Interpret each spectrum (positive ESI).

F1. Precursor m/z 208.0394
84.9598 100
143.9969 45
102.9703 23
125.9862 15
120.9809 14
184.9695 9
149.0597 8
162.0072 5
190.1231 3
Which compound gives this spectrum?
Reads as calcium adduct ion (CaC7H10N3O2+). (p = 0.80). Eluted at 2.5 min.

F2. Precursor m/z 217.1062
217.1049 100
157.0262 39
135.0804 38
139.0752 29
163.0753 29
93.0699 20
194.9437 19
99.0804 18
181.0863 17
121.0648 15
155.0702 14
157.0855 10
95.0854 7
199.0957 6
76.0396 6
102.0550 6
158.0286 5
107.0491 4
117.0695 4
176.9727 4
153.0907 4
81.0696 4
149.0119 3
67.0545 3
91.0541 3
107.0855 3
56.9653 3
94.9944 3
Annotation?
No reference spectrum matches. No formula scored well. Mass differences fit H2O to 199.0957, 2 H2O to 181.0863, 3 H2O to 163.0753, C2H4O2 to 157.0855. Fragments with one fitting formula: 155.0702 C8H11O3+, 117.0695 C9H9+, 107.0855 C8H11+, 99.0804 C6H11O+, 95.0854 C7H11+, 93.0699 C7H9+, 91.0541 C7H7+, 81.0696 C6H9+, 67.0545 C5H7+. Eluted at 2.5 min.

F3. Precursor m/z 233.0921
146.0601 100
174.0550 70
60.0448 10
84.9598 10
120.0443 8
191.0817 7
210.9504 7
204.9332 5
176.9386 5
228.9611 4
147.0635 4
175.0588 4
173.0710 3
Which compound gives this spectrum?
Likely formula C12H12N2O3 ([M+H]+, ion C12H13N2O3+). (p = 0.82). Eluted at 2.5 min.
Ranked candidates: CC(=O)NC1CC(=O)c2ccccc2NC1=O as [M+H]+ (in silico) (0.16) | CC(=O)NC(=O)Cc1c[nH]c2ccc(O)cc12 as [M+H]+ (in silico) (0.05) | 2-acetamido-4-(2-aminophenyl)-4-oxobutanoic acid, CC(=O)NC(CC(=O)c1ccccc1N)C(=O)O as [M+H-H2O]+ (0.04) | not listed (0.75)
Assigned peaks: 60.0448 = C2H6NO+ | 120.0443 = C7H6NO+ | 146.0601 = C9H8NO+ (loss of C3H5NO2) | 174.0550 = C10H8NO2+ (loss of C2H5NO) | 191.0817 = C10H11N2O2+ (loss of C2H2O)

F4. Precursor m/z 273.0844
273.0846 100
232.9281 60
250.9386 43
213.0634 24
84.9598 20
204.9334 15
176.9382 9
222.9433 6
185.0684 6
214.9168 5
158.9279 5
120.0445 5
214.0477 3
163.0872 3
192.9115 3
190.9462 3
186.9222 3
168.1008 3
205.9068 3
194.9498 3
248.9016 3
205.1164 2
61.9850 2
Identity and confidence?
Composition C12H14N2NaO4+; not identified further. Another ion of the same compound would help confirm this. Eluted at 2.5 min.

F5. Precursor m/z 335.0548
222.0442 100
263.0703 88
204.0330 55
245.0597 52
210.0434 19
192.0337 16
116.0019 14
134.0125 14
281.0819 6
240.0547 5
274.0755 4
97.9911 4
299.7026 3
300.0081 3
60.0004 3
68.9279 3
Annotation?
Reads as calcium adduct ion (CaC13H15N2O6+). (p = 0.62). Eluted at 2.5 min.

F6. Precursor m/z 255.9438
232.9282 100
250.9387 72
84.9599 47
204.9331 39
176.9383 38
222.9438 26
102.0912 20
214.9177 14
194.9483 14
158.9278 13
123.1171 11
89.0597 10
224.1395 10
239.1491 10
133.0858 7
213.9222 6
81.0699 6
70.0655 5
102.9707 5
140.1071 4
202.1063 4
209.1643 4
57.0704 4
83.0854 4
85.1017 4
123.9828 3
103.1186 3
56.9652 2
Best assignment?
Likely inorganic or metal-containing ion. (p = 0.80). Eluted at 2.5 min.

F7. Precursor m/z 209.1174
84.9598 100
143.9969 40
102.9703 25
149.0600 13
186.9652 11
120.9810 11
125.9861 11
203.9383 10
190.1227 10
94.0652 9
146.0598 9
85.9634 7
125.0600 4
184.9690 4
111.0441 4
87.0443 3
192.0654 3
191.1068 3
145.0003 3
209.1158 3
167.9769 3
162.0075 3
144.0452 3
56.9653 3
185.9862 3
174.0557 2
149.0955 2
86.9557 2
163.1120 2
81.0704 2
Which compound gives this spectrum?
Composition C12H17O3+; not identified further. A better scan would help confirm this. Much of the strong signal is not assigned to this ion. Eluted at 2.5 min.

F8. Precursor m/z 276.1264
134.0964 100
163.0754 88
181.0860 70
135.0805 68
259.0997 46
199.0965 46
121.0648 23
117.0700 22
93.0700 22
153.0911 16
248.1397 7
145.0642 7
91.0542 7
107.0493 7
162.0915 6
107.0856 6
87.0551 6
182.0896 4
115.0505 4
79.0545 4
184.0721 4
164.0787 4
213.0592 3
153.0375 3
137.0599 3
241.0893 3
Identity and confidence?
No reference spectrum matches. Candidate ion formulas, none certain: C12H22NO4S+ (87% of fragment height). Assuming C12H22NO4S+: assigned ions: 259.0997 C12H19O4S+, 199.0965 C10H15O4+, 181.0860 C10H13O3+, 163.0754 C10H11O2+, 162.0915 C10H12NO+, 153.0911 C9H13O2+, 145.0642 C10H9O+, 135.0805 C9H11O+, 121.0648 C8H9O+, 117.0700 C9H9+, 107.0856 C8H11+, 107.0493 C7H7O+, 93.0700 C7H9+, 91.0542 C7H7+. Mass differences fit NH3 to 259.0997. Eluted at 2.5 min.
